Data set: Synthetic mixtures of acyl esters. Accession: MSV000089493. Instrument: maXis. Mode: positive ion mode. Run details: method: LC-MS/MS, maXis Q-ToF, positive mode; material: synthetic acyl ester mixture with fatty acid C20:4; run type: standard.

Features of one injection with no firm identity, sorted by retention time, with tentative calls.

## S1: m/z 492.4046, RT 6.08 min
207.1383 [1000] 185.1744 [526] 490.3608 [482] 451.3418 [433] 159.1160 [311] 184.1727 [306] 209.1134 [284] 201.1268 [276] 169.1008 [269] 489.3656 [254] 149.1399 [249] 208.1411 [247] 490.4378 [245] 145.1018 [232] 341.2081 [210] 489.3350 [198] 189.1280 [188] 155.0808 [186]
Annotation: Tentative composition C30H54NO4+. Much of the strong signal is not assigned to this ion.

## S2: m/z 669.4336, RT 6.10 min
669.4337 [1000](precursor) 555.3661 [298] 365.1934 [270] 251.1248 [257](C12H20NaO4+) 441.2967 [171] 556.3690 [114] 442.3016 [66] 366.1978 [49] 252.1279 [43] 315.1945 [39](C20H27O3+) 667.4560 [38] 557.3700 [33] 595.4316 [32](C36H60NaO5+ loss of C2H2O3) 351.1696 [25] 171.1180 [24] 217.1231 [23] 145.0999 [22] 297.1842 [21](C20H25O2+) 596.4346 [21] 147.0802 [19](C10H11O+) 601.3870 [19] 199.1116 [18](C14H15O+) 165.1270 [18](C11H17O+) 203.1792 [18](C15H23+) 147.1153 [17] 225.1460 [17](C11H22NaO3+) 301.2160 [17](C20H29O2+) 149.0949 [16](C10H13O+)
Annotation: Tentative composition C38H62NaO8+.

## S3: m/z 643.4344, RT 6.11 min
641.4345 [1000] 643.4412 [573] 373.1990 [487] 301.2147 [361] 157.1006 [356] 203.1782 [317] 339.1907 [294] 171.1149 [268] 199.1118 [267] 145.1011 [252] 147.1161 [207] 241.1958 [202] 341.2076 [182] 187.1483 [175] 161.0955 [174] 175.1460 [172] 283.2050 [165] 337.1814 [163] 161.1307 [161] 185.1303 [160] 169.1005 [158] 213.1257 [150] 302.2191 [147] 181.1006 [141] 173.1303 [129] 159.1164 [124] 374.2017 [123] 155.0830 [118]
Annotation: Fragments with one fitting formula: 169.1005 C13H13+, 147.1161 C11H15+.

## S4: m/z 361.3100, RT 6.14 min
147.1157 [1000](C11H15+) 287.2364 [869](C20H31O+ loss of C4H10O) 161.1321 [594] 269.2267 [570] 203.1793 [552](C15H23+) 161.0952 [545](C11H13O+) 175.1482 [479](C13H19+) 245.2254 [465](C18H29+) 145.1003 [462] 171.1159 [455](C13H15+) 157.1004 [414] 175.1111 [409](C12H15O+) 305.2485 [407] 185.1321 [384](C14H17+) 361.3101 [335](precursor) 177.1626 [333](C13H21+) 221.1528 [297](C14H21O2+) 163.1487 [287] 149.1327 [278] 149.0949 [260](C10H13O+) 203.1427 [248](C14H19O+) 159.1159 [246] 189.1631 [245](C14H21+) 243.2107 [234](C18H27+) 191.1788 [228](C14H23+) 189.1264 [222](C13H17O+) 235.1692 [165](C15H23O2+) 173.1324 [162](C13H17+)
Annotation: Tentatively the lipid FA 20:4 ester of butanol (C24H40O2, [M+H]+).

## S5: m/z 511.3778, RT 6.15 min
207.1379 [1000](C13H19O2+) 177.1632 [974](C13H21+) 195.1736 [924](C13H23O+) 265.2523 [665](C18H33O+) 225.1484 [526](C13H21O3+) 179.1424 [431](C12H19O+) 213.1845 [333](C13H25O2+) 247.2421 [267](C18H31+) 149.1318 [177] 189.1272 [162](C13H17O+) 153.1268 [160](C10H17O+) 165.1269 [145](C11H17O+) 208.1411 [137] 178.1655 [127] 209.1144 [107] 203.1795 [90](C15H23+) 226.1797 [82] 163.1472 [82](C12H19+) 167.1439 [81] 226.1505 [76] 147.1165 [68](C11H15+) 266.2568 [68] 212.2007 [65] 161.1312 [57] 153.1625 [56](C11H21+) 145.1014 [55] 196.1757 [55] 511.3795 [53]
Annotation: Tentative composition C33H51O4+.

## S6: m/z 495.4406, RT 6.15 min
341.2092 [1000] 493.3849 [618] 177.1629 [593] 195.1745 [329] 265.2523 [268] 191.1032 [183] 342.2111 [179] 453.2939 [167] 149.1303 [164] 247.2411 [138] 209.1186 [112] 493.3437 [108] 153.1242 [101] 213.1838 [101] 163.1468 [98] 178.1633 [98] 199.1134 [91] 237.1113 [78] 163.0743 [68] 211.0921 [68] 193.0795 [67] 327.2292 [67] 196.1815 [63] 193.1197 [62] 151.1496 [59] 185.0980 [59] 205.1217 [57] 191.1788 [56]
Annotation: Ion formula C31H59O4+; adduct and structure open.

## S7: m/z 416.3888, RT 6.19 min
416.3889 [1000](precursor) 198.1848 [599](C12H24NO+) 212.2006 [418](C13H26NO+) 156.1373 [332](C9H18NO+) 226.2165 [233](C14H28NO+) 252.2329 [211] 266.2478 [175](C17H32NO+) 245.2258 [175](C18H29+) 147.1154 [173](C11H15+) 238.2159 [139](C15H28NO+) 184.1698 [132](C11H22NO+) 224.2028 [110] 161.1318 [106] 203.1783 [87](C15H23+) 240.2318 [83](C15H30NO+) 254.2478 [80](C16H32NO+) 199.1880 [66] 145.1004 [64] 213.2045 [64] 172.1682 [61](C10H22NO+) 280.2618 [55](C18H34NO+) 264.2304 [55](C17H30NO+) 175.1466 [53](C13H19+) 171.1162 [52](C13H15+) 157.1007 [50] 278.2488 [50] 159.1163 [49] 306.2798 [45]
Annotation: Tentative composition C28H50NO+.

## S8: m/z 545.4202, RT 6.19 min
151.1111 [1000](C10H15O+) 187.1110 [554](C13H15O+) 185.1326 [434](C14H17+) 169.1011 [427](C13H13+) 217.1589 [341](C15H21O+) 203.1429 [310](C14H19O+) 145.0998 [291] 181.1221 [271](C11H17O2+) 161.0957 [262](C11H13O+) 283.2032 [257] 157.1010 [231] 152.1141 [182] 183.1165 [176](C14H15+) 171.1159 [144](C13H15+) 301.2183 [140] 167.0849 [133](C13H11+) 147.0801 [124](C10H11O+) 175.1121 [118](C12H15O+) 153.1269 [107](C10H17O+) 170.1030 [105] 186.1327 [103] 218.1613 [101] 181.0987 [100] 159.1174 [99] 173.1336 [94] 543.4018 [94] 191.1434 [92] 155.0863 [91]
Annotation: Tentative composition C34H57O5+.
